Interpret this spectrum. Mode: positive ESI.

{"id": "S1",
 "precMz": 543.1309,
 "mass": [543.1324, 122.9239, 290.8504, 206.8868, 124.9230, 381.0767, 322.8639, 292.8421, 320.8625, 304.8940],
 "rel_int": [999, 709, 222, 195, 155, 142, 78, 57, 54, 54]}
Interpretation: Best ion formula, uncertain: C21H28NaO15+. This scan alone may not settle the call. Some main peaks are unassigned, so the spectrum may be mixed. Observed at 1.2 min.

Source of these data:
Source: Nepenthes x ventrata
MS platform: Bruker Daltonics maXis series
Study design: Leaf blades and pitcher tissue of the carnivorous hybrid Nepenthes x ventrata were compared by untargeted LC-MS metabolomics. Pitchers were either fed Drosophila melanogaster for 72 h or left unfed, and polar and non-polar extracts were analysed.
Run details: time: 72 h; treatment: fed Drosophila melanogaster; method: concentrated injection, positive mode; extract: polar (methanol buffer); material: leaf blade
Project: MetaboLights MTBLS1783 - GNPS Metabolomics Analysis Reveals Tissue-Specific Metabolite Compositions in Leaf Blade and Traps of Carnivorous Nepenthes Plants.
Keywords: GNPS Metabolomics MetaboLights
